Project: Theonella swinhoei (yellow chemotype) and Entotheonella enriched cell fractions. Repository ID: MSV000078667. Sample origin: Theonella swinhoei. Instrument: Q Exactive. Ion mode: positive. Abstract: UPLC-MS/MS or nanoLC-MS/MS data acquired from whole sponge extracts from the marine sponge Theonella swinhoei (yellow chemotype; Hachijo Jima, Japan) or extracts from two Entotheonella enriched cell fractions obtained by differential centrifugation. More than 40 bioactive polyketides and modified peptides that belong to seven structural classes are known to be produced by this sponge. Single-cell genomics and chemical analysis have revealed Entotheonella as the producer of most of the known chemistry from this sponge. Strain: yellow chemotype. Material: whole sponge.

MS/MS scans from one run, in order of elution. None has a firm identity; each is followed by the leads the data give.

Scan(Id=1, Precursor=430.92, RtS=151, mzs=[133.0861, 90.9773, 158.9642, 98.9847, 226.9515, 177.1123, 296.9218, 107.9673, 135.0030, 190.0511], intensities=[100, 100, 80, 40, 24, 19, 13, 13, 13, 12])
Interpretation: Likely inorganic or metal-containing ion.

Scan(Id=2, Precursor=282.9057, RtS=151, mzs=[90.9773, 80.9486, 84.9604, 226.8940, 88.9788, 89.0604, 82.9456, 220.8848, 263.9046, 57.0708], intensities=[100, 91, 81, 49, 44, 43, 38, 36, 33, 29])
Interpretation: Likely inorganic or metal-containing ion.

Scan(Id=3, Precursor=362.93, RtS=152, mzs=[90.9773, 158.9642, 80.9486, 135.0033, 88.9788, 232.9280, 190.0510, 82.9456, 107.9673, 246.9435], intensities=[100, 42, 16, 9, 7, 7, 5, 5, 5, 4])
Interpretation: Likely inorganic or metal-containing ion.

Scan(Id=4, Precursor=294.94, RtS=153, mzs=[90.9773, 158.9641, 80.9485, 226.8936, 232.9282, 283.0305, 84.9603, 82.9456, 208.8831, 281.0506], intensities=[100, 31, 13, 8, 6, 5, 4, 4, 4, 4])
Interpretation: Likely inorganic or metal-containing ion.

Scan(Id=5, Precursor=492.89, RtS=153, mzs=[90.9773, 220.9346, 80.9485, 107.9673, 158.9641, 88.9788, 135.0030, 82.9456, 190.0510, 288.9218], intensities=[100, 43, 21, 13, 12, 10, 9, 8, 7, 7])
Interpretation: Likely inorganic or metal-containing ion.

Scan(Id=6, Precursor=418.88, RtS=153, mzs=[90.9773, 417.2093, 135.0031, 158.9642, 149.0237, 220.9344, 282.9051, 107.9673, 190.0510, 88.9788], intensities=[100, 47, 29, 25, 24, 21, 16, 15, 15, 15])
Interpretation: Likely inorganic or metal-containing ion.

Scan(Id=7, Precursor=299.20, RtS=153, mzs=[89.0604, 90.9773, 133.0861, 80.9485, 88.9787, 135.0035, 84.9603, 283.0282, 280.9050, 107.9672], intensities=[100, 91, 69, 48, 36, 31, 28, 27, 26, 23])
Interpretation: By mass alone: 89.0604 C4H9O2+. Commonly read as 89.0604 (polyethylene glycol unit), though other structures fit.

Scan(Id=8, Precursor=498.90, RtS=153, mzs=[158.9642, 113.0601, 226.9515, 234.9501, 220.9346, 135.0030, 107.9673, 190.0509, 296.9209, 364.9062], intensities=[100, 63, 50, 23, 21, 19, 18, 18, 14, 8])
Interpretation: Likely inorganic or metal-containing ion.

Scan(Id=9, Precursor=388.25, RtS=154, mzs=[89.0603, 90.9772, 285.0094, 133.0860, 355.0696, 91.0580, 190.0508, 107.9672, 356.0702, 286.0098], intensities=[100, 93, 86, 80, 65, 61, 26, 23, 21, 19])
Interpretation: Reads as magnesium adduct ion (MgC14H37N4O5Na+).

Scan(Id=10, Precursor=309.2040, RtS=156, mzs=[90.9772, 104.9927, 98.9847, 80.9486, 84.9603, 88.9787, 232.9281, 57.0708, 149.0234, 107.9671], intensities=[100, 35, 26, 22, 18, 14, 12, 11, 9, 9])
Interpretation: Not annotated.

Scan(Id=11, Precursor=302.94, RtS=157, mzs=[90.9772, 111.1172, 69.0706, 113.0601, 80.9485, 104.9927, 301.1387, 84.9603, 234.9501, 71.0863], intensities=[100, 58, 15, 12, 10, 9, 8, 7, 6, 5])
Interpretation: By mass alone: 71.0863 C5H11+, 69.0706 C5H9+.

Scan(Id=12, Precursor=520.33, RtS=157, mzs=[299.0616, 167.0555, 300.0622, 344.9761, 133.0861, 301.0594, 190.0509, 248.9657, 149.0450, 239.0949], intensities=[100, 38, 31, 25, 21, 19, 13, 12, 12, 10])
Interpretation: Likely siloxane background ion.

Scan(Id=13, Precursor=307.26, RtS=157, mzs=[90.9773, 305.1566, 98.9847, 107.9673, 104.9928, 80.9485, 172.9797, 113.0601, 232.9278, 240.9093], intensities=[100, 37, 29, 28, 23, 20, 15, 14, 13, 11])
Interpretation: No confident match or formula.

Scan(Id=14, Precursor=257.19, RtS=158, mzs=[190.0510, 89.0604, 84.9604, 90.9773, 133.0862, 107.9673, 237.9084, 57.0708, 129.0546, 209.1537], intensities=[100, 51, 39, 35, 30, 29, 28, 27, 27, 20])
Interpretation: Unassigned.

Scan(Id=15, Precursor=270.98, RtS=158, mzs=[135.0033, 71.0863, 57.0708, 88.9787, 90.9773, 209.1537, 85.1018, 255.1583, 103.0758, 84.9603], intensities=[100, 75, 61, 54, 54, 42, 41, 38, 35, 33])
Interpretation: No confident match or formula.

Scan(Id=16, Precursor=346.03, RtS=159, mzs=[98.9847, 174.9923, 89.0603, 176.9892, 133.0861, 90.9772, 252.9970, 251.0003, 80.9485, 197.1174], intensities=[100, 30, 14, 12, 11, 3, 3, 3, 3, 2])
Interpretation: By mass alone: 89.0603 C4H9O2+.

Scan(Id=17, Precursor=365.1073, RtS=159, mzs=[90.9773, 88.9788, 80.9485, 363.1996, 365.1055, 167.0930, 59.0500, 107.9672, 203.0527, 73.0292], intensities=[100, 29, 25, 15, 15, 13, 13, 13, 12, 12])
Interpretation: By mass alone: 73.0292 C3H5O2+, 59.0500 C3H7O+.

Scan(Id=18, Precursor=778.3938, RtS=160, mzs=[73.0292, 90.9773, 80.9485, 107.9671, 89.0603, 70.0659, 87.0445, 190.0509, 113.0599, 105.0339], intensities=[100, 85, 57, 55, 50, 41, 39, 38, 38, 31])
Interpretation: By mass alone: 113.0599 C6H9O2+, 89.0603 C4H9O2+, 87.0445 C4H7O2+, 73.0292 C3H5O2+, 70.0659 C4H8N+. Commonly read as 89.0603 (polyethylene glycol unit), 70.0659 (proline immonium), though other structures fit.

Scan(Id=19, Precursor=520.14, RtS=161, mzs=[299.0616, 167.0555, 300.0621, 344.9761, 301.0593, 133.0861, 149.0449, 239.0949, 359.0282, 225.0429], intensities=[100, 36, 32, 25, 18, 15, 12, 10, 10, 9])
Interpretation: Likely siloxane background ion.

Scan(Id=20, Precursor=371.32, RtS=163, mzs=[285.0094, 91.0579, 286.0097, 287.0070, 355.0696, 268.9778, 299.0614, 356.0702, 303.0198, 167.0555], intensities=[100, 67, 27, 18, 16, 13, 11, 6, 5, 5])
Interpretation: Likely siloxane background ion.

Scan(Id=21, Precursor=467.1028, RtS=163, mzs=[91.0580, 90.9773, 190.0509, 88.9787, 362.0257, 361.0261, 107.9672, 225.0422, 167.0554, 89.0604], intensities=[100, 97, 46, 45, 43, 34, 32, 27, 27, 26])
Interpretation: By mass alone: 89.0604 C4H9O2+. Commonly read as 89.0604 (polyethylene glycol unit), though other structures fit.

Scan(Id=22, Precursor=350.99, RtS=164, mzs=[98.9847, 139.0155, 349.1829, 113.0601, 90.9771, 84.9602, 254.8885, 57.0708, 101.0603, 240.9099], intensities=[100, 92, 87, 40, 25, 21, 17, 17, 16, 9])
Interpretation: By mass alone: 113.0601 C6H9O2+, 101.0603 C5H9O2+.

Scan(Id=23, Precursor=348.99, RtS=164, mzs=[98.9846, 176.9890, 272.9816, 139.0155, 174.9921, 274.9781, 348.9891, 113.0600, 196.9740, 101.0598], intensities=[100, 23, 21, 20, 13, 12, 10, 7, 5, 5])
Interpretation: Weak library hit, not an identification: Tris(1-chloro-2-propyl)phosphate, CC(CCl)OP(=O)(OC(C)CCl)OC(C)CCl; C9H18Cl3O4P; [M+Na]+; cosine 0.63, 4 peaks. By mass alone: 113.0600 C6H9O2+.

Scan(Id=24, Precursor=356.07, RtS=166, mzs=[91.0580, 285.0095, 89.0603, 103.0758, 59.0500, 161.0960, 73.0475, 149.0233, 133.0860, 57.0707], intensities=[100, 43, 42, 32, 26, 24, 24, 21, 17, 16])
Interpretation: By mass alone: 103.0758 C5H11O2+, 89.0603 C4H9O2+. Commonly read as 89.0603 (polyethylene glycol unit), though other structures fit.

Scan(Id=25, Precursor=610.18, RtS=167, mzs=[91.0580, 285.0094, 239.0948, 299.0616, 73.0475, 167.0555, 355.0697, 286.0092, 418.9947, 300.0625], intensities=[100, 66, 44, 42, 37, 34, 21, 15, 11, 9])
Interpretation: Likely siloxane background ion.

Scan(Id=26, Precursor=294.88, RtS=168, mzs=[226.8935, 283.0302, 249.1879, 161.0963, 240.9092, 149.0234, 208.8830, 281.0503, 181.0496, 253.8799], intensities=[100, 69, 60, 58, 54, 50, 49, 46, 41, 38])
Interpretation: Not annotated.

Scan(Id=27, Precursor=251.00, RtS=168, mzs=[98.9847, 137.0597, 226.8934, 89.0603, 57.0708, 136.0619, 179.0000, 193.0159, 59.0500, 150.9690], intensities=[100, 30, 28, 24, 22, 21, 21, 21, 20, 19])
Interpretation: Unknown.

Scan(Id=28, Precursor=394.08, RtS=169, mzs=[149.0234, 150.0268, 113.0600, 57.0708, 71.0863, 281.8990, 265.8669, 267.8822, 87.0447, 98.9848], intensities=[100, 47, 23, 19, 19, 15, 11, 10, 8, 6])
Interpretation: By mass alone: 113.0600 C6H9O2+, 87.0447 C4H7O2+, 71.0863 C5H11+.

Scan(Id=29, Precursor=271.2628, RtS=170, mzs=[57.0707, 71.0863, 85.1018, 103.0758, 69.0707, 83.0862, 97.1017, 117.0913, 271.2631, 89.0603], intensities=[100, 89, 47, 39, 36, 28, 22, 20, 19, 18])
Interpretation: By mass alone: 117.0913 C6H13O2+, 103.0758 C5H11O2+, 97.1017 C7H13+, 89.0603 C4H9O2+, 85.1018 C6H13+, 83.0862 C6H11+, 71.0863 C5H11+, 69.0707 C5H9+. Commonly read as 89.0603 (polyethylene glycol unit), though other structures fit.

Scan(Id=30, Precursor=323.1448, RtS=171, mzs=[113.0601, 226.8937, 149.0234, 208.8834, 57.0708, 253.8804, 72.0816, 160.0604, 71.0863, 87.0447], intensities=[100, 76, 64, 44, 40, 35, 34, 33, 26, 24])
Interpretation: By mass alone: 113.0601 C6H9O2+, 87.0447 C4H7O2+, 72.0816 C4H10N+, 71.0863 C5H11+.

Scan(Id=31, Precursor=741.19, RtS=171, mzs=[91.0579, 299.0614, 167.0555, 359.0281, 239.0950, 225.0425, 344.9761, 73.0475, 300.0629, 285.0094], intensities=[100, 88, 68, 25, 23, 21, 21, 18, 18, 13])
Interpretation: Likely siloxane background ion.

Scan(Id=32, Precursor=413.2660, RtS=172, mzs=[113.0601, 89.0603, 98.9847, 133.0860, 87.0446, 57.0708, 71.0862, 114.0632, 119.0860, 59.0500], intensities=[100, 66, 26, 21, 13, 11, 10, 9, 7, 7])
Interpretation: By mass alone: 119.0860 C9H11+, 113.0601 C6H9O2+, 89.0603 C4H9O2+, 87.0446 C4H7O2+, 71.0862 C5H11+, 59.0500 C3H7O+. Commonly read as 89.0603 (polyethylene glycol unit), though other structures fit.

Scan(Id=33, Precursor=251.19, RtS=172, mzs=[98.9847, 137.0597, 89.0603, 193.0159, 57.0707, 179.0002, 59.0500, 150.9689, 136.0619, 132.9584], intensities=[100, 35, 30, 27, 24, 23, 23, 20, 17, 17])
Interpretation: By mass alone: 59.0500 C3H7O+.

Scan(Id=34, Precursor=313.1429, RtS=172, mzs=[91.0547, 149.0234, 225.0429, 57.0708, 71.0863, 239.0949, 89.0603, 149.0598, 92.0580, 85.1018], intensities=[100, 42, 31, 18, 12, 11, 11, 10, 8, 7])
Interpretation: By mass alone: 91.0547 C7H7+, 89.0603 C4H9O2+, 85.1018 C6H13+, 71.0863 C5H11+. Commonly read as 91.0547 (benzyl or tropylium), though other structures fit.
